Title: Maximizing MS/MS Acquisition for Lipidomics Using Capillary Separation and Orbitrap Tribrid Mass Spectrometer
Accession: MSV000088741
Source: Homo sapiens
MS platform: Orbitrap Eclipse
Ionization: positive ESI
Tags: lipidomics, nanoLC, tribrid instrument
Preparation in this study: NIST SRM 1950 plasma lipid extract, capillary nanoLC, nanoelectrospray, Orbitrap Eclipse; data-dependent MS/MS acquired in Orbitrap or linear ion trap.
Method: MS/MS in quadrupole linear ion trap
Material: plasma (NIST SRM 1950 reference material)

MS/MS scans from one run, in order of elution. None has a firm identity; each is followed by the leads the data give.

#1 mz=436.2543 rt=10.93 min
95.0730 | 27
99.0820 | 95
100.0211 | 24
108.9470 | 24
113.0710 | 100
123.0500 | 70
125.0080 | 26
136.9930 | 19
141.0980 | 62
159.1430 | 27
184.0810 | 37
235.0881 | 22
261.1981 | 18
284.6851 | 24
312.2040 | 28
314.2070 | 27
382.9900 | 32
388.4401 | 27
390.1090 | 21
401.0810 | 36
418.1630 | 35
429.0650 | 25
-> Not annotated.

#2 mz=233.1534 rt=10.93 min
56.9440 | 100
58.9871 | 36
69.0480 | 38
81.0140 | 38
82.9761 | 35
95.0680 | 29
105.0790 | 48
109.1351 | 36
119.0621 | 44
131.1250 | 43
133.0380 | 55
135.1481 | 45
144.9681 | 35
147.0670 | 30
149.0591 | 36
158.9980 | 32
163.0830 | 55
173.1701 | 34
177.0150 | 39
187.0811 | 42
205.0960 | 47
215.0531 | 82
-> Unknown.

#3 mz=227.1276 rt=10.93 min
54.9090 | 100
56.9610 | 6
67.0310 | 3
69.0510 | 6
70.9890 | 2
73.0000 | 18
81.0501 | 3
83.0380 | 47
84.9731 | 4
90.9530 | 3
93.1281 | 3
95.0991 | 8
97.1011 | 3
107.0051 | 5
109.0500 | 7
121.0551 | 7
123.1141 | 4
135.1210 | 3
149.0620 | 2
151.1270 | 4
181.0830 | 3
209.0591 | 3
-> The ion is C12H19O4+. This scan alone may not settle the call. Some main peaks are unassigned, so the spectrum may be mixed.

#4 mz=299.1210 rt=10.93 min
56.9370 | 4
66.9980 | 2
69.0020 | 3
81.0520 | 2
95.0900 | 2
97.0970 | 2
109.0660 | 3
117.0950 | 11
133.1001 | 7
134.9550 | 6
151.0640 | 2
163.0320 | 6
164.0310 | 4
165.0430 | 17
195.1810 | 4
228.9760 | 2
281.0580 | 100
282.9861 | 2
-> The ion is C17H19N2OS+. This scan alone may not settle the call. Some main peaks are unassigned, so the spectrum may be mixed.

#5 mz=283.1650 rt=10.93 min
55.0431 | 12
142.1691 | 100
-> Best ion formula, uncertain: C14H23N2O4+. This scan alone may not settle the call. Some main peaks are unassigned, so the spectrum may be mixed.

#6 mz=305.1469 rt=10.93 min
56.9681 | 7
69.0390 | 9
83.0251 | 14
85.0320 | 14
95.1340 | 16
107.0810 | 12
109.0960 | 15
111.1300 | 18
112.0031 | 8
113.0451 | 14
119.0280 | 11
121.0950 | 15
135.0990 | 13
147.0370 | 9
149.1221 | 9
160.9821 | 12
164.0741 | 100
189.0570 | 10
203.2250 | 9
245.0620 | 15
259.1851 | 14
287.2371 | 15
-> Best ion formula, uncertain: C14H22N2NaO4+. Another ion of the same compound would help confirm this. Some main peaks are unassigned, so the spectrum may be mixed.

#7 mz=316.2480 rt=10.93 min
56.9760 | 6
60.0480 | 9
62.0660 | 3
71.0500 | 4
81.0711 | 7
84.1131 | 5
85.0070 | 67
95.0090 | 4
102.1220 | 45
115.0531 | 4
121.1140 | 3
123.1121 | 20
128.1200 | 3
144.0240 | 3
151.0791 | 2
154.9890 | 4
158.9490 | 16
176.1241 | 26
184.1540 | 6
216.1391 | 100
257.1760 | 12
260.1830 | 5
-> Best ion formula, uncertain: C17H34NO4+. Some main peaks are unassigned, so the spectrum may be mixed.

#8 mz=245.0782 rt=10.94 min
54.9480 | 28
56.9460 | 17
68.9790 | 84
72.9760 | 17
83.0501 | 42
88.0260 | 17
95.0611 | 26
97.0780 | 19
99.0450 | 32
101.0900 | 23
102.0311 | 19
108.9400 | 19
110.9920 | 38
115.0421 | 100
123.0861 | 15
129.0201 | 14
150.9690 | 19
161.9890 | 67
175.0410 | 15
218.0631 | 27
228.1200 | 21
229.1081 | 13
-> Best ion formula, uncertain: C12H14NaO4+. This scan alone may not settle the call. Some main peaks are unassigned, so the spectrum may be mixed.

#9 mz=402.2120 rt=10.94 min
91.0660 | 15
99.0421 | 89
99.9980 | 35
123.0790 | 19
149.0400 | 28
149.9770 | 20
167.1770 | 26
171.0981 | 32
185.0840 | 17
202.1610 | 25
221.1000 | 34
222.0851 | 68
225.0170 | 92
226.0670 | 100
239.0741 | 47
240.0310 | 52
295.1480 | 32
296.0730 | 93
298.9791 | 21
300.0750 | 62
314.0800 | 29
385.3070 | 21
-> Reads as siloxane background ion. This scan alone may not settle the call. Confidence 0.93.

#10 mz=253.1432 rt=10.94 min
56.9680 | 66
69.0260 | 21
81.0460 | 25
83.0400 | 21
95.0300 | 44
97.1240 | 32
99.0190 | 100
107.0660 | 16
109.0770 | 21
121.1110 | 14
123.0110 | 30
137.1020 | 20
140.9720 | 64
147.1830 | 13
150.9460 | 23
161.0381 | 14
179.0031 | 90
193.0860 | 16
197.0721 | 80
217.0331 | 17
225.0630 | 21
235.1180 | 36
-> No annotation.

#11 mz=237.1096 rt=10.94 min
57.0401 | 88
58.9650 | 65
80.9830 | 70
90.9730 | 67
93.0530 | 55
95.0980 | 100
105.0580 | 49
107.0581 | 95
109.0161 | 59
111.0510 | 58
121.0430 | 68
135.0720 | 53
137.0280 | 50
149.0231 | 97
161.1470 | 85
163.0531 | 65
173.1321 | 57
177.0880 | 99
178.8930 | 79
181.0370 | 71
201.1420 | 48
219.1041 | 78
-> Mass differences fit C2H4O2 to 177.0880.

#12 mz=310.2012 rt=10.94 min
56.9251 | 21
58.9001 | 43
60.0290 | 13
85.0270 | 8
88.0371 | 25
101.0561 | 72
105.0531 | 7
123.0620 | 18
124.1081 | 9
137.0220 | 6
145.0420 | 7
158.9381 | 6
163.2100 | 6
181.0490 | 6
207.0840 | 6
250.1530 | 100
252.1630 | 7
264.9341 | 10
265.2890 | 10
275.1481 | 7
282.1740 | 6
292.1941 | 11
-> Best ion formula, uncertain: C17H28NO4+. Some main peaks are unassigned, so the spectrum may be mixed.

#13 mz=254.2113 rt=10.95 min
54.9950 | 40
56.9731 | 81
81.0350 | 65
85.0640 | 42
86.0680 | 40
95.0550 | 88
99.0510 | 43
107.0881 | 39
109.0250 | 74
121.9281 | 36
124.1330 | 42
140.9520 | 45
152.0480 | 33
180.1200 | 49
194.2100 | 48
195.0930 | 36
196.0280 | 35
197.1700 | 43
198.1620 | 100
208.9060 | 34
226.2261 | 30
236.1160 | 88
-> Best ion formula, uncertain: C15H28NO2+. This scan alone may not settle the call.

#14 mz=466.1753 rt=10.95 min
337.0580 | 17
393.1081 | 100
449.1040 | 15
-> Unassigned.

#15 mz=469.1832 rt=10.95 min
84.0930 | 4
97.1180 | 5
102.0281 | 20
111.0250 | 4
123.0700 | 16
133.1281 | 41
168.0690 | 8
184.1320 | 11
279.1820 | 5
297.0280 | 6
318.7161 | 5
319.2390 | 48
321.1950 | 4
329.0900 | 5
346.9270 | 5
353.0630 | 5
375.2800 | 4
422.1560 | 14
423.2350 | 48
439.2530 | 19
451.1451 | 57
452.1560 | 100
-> Best ion formula, uncertain: C24H30NaO8+. This scan alone may not settle the call.

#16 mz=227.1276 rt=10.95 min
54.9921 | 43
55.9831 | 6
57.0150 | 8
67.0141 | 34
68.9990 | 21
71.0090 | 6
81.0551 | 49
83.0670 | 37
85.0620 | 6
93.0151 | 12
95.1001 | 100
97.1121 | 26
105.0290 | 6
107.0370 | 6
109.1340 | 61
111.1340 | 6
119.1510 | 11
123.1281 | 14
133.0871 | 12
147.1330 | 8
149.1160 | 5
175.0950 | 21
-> The ion is C12H19O4+. This scan alone may not settle the call. Some main peaks are unassigned, so the spectrum may be mixed.

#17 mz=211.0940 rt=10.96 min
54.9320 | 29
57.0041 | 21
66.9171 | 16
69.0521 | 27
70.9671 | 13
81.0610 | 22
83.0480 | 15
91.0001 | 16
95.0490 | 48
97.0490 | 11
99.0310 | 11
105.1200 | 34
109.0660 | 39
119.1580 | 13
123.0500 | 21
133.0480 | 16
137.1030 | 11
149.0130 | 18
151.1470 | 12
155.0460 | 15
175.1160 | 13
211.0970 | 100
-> Mass differences fit HCl to 175.1160.

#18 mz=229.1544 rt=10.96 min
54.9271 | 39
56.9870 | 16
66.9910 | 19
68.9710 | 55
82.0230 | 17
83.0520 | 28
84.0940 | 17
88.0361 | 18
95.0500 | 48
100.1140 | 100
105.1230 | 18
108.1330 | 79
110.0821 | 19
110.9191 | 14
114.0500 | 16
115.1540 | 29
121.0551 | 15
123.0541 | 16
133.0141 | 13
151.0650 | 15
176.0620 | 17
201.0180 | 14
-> Best ion formula, uncertain: C11H21N2O3+. This scan alone may not settle the call. Some main peaks are unassigned, so the spectrum may be mixed.

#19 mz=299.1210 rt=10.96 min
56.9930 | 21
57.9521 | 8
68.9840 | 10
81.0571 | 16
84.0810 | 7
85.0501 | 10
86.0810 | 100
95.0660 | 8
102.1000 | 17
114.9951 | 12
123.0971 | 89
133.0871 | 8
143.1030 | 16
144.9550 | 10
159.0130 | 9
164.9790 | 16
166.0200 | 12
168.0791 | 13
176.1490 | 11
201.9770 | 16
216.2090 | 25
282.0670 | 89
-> The ion is C17H19N2OS+. This scan alone may not settle the call. Some main peaks are unassigned, so the spectrum may be mixed.

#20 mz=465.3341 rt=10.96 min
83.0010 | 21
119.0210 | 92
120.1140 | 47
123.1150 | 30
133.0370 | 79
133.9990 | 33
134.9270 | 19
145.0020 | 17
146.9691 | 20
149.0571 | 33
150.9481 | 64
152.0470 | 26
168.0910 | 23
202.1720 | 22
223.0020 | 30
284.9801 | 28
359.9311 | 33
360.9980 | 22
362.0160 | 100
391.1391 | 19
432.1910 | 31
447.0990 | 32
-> Best ion formula, uncertain: C26H50KO4+. Another ion of the same compound would help confirm this. Some main peaks are unassigned, so the spectrum may be mixed.

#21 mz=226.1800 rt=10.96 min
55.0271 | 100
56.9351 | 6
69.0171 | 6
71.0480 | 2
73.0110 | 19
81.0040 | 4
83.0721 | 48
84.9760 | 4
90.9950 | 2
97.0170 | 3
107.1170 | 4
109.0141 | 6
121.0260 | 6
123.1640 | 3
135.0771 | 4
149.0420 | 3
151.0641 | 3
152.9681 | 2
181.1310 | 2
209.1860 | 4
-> The ion is C13H24NO2+. This scan alone may not settle the call. Some main peaks are unassigned, so the spectrum may be mixed.

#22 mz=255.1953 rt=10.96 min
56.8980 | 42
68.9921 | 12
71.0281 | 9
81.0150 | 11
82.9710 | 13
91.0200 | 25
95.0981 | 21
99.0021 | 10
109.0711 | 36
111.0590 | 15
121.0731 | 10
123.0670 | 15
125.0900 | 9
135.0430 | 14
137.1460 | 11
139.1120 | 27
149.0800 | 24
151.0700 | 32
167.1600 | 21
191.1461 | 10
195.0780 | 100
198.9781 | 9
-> Best ion formula, uncertain: C15H27O3+. Some main peaks are unassigned, so the spectrum may be mixed.
